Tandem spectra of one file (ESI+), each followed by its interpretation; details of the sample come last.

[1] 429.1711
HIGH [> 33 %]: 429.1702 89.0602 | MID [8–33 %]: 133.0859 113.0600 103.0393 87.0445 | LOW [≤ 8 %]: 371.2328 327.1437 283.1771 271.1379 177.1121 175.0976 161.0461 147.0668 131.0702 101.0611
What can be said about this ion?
Low-mass fragments fit 103.0393 C4H7O3+, 89.0602 C4H9O2+, 87.0445 C4H7O2+. Commonly read as 89.0602 (polyethylene glycol unit), though other structures fit. Candidate ion formulas, none certain: C15H29N2O12+ 0.47. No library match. It comes off at 124 s.

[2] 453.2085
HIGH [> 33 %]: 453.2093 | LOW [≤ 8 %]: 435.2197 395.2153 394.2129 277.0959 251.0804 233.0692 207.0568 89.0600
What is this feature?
Tentative composition C18H38KO10+. This ion alone may not settle the call. It comes off at 126 s.

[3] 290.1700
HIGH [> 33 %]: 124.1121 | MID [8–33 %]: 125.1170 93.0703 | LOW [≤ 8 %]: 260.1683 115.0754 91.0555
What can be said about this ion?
Low-mass fragments fit 124.1121 C8H14N+, 93.0703 C7H9+. Candidate ion formulas, none certain: C12H24N3O5+ 0.15. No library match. It comes off at 127 s.

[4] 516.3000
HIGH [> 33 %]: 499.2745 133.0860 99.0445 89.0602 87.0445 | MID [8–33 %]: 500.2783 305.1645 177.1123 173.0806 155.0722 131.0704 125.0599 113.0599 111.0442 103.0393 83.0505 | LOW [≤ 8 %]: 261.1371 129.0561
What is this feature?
Precursor loses NH3 to 499.2745. Tentative composition C22H46NO12+. Estimated probability 0.69. It comes off at 132 s.
Ranked candidates for C22H42O12 [M+NH4]+: OCCOCCOCCOCCOC1COC2C(OCCOCCOCCOCCO)COC12: 28% | O=C(CCCCC(=O)OCCOCCOCCOCCO)OCCOCCOCCOCCO: 6% | OCCOCCOCCOCCOCCOC1COC2C(OCCOCCOCCO)COC12 (in silico): 3% | other: 63%

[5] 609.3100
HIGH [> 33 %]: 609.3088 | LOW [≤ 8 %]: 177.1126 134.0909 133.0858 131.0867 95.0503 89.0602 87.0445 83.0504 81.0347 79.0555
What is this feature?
Likely formula C26H50O14 ([M+Na]+, ion C26H50NaO14+). This ion alone may not settle the call. Estimated probability 0.84. It comes off at 142 s.

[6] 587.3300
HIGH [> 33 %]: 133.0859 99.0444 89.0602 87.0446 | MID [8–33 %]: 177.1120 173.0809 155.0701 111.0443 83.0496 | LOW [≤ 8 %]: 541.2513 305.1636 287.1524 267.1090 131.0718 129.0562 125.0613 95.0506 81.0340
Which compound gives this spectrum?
Main product ions: 89.0602 C4H9O2+, 87.0446 C4H7O2+. Likely formula C26H50O14 ([M+H]+, ion C26H51O14+). Estimated probability 0.88. It comes off at 142 s.
Ranked candidates for C26H50O14 [M+H]+: OCCOCCOCCOCCOCCOC1COC2C(OCCOCCOCCOCCOCCO)COC12 (in silico): 9% | O=C(CCCCC(=O)OCCOCCOCCOCCOCCO)OCCOCCOCCOCCOCCO (in silico): 4% | other: 87%

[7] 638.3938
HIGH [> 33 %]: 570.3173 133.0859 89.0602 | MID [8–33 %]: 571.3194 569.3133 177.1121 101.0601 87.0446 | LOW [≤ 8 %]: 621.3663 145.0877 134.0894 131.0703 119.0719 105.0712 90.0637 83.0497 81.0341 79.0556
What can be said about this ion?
Likely formula C27H56O15 ([M+NH4]+, ion C27H60NO15+). Estimated probability 0.81. It comes off at 142 s.
Ranked candidates for C27H56O15 [M+NH4]+: OCCOCCOCCOCCOCCOCCOCC(O)COCCOCCOCCOCCOCCOCCO (in silico): 12% | COC(O)COCCOCCOCCOCCOCCOCCOCCOCCOCCOCCOCCOCCO: 5% | OCCOCCOCCOCCOCCOCCOCCOCCOCCOCCOCCOCCOCC(O)CO (in silico): 3% | other: 80%

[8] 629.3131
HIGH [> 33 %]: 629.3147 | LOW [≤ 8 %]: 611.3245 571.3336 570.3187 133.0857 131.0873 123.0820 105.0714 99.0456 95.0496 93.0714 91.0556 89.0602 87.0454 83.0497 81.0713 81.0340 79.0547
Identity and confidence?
Tentative composition C26H54KO14+. This ion alone may not settle the call. It comes off at 148 s.

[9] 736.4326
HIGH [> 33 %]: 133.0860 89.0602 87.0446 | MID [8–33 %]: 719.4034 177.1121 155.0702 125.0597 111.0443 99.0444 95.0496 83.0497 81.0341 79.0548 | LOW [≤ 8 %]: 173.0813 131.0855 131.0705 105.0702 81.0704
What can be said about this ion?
Low-mass fragments fit 99.0444 C5H7O2+, 89.0602 C4H9O2+, 87.0446 C4H7O2+. Commonly read as 89.0602 (polyethylene glycol unit), though other structures fit. Candidate ion formulas, none certain: C32H66NO17+ 0.73. If right, neutral C32H62O17, [M+NH4]+. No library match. It comes off at 155 s.

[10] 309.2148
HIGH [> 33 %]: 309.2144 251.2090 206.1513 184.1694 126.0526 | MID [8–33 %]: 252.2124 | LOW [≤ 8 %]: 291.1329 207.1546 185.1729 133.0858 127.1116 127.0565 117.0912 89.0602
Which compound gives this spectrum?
[M+Na]+ of C15H30N2O3, probably carboxymethyl-dimethyl-[3-(octanoylamino)propyl]azanium, CCCCCCCC(=O)NCCC[N+](C)(C)CC(=O)[O-]. Class: Carboxylic acids and derivatives. Estimated probability 0.70. It comes off at 172 s.
Ranked candidates for C15H30N2O3 [M+Na]+: carboxymethyl-dimethyl-[3-(octanoylamino)propyl]azanium, CCCCCCCC(=O)NCCC[N+](C)(C)CC(=O)[O-]: 70% | other: 30%

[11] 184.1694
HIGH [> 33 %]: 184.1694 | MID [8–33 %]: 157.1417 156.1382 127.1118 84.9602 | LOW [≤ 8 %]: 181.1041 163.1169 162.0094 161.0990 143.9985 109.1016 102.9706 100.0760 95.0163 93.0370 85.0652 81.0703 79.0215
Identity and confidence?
Precursor loses C2H4 to 156.1382. Fragments: 156.1382 C9H18NO+, 127.1118 C8H15O+, 100.0760 C5H10NO+, 85.0652 C5H9O+. Likely formula C11H21NO ([M+H]+, ion C11H22NO+). Estimated probability 0.82. It comes off at 172 s.

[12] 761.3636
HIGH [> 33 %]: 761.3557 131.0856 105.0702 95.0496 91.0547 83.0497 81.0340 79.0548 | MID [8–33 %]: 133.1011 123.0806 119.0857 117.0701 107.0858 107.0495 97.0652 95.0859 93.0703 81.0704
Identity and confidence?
Low-mass fragments fit 83.0497 C5H7O+, 81.0340 C5H5O+, 79.0548 C6H7+. Formula: undetermined. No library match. It comes off at 198 s.

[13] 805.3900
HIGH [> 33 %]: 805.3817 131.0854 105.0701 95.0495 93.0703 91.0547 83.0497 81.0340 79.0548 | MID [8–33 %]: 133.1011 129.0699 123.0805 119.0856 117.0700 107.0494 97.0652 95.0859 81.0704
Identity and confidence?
Low-mass fragments fit 83.0497 C5H7O+, 81.0340 C5H5O+, 79.0548 C6H7+. Formula: undetermined. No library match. It comes off at 200 s.

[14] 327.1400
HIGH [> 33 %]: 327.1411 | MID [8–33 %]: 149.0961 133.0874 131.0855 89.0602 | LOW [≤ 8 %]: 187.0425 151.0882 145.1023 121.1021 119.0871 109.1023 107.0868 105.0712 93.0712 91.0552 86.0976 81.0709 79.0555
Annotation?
Low-mass fragments fit 131.0855 C10H11+, 91.0552 C7H7+, 89.0602 C4H9O2+. Commonly read as 91.0552 (benzyl or tropylium), 89.0602 (polyethylene glycol unit), though other structures fit. Formula: undetermined. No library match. It comes off at 215 s.

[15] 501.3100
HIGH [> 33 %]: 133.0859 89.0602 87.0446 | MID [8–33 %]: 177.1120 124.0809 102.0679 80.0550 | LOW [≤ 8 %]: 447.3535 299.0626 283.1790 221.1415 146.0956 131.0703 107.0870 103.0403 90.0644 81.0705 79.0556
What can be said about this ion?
Low-mass fragments fit 89.0602 C4H9O2+, 87.0446 C4H7O2+, 81.0705 C6H9+. Commonly read as 89.0602 (polyethylene glycol unit), though other structures fit. Formula: undetermined. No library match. It comes off at 215 s.

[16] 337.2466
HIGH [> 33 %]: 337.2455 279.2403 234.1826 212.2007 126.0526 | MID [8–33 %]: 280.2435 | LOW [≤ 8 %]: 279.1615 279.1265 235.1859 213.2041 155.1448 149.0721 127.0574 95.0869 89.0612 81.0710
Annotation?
[M+Na]+ of C17H34N2O3, probably 2-[3-(decanoylamino)propyl-dimethylazaniumyl]acetate, CCCCCCCCCC(=O)NCCC[N+](C)(C)CC(=O)[O-]. Estimated probability 0.71. It comes off at 218 s.
Ranked candidates for C17H34N2O3 [M+Na]+: 2-[3-(decanoylamino)propyl-dimethylazaniumyl]acetate, CCCCCCCCCC(=O)NCCC[N+](C)(C)CC(=O)[O-]: 71% | other: 29%

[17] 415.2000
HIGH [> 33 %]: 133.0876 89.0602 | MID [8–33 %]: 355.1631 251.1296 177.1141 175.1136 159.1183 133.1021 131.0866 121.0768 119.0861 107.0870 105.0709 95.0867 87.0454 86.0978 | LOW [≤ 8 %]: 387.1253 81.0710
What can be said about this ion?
Low-mass fragments fit 121.0768 C7H9N2+, 119.0861 C9H11+, 89.0602 C4H9O2+. Commonly read as 89.0602 (polyethylene glycol unit), though other structures fit. Formula: undetermined. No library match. It comes off at 219 s.

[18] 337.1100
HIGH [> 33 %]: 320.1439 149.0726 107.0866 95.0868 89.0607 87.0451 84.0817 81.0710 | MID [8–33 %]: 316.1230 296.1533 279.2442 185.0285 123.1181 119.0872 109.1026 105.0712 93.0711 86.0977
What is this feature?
Low-mass fragments fit 89.0607 C4H9O2+, 84.0817 C5H10N+. Commonly read as 89.0607 (polyethylene glycol unit), 84.0817 (lysine or pipecolate immonium), though other structures fit. Formula: undetermined. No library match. It comes off at 222 s.

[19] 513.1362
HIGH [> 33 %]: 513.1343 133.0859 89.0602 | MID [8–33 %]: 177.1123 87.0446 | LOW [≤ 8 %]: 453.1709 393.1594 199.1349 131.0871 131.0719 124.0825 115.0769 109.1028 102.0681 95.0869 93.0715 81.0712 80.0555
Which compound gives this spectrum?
Low-mass fragments fit 89.0602 C4H9O2+, 87.0446 C4H7O2+. Commonly read as 89.0602 (polyethylene glycol unit), though other structures fit. Formula: undetermined. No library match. It comes off at 224 s.

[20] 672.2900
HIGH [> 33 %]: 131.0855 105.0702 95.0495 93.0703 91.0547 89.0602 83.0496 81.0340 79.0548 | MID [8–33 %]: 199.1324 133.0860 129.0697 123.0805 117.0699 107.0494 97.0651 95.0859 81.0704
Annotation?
Low-mass fragments fit 83.0496 C5H7O+, 81.0340 C5H5O+, 79.0548 C6H7+. Formula: undetermined. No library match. It comes off at 227 s.

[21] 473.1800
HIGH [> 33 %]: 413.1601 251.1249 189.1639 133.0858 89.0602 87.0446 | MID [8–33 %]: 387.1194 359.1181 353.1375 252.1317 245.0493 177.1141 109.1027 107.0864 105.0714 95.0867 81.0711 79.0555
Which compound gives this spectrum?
Precursor loses C2H4O2 to 413.1601. Tentative composition C20H34NaO9S+. This ion alone may not settle the call. Estimated probability 0.86. It comes off at 227 s.

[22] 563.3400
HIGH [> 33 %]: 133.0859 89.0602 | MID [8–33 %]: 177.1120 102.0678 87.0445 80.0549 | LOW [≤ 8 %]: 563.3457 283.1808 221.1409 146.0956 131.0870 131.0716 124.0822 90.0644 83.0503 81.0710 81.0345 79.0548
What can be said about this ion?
Low-mass fragments fit 89.0602 C4H9O2+, 87.0445 C4H7O2+, 79.0548 C6H7+. Commonly read as 89.0602 (polyethylene glycol unit), though other structures fit. Formula: undetermined. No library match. It comes off at 228 s.

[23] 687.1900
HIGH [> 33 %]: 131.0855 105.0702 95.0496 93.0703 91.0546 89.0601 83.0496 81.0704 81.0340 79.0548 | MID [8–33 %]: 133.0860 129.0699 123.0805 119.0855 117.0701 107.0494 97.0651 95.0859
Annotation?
Low-mass fragments fit 83.0496 C5H7O+, 81.0340 C5H5O+, 79.0548 C6H7+. Candidate ion formulas, none certain: C33H35O16+ 0.71; C31H36NaO16+ 0.15. If right, neutral C33H34O16, [M+H]+. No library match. It comes off at 228 s.

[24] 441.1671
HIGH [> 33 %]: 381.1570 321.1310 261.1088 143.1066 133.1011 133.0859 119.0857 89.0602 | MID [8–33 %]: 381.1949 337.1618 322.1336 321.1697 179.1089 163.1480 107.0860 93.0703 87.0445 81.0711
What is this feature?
Low-mass fragments fit 163.1480 C12H19+, 119.0857 C9H11+, 89.0602 C4H9O2+. Commonly read as 89.0602 (polyethylene glycol unit), though other structures fit. Formula: undetermined. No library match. It comes off at 229 s.

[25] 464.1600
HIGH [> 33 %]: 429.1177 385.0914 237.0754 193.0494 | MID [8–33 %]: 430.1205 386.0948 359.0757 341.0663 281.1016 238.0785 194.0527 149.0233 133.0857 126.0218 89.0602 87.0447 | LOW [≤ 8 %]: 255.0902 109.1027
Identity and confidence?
Low-mass fragments fit 89.0602 C4H9O2+, 87.0447 C4H7O2+. Commonly read as 89.0602 (polyethylene glycol unit), though other structures fit. Formula: undetermined. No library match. It comes off at 233 s.

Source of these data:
Species: Homo sapiens
MS platform: Q Exactive
Preparation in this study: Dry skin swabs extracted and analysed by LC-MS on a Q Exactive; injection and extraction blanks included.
Sample: material: skin swab, left hip (dry swab); clinical group: pre rupture; time: 0 days since placement
Study: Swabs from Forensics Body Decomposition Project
Keywords: Corpse, Swab, Decomposition
Repository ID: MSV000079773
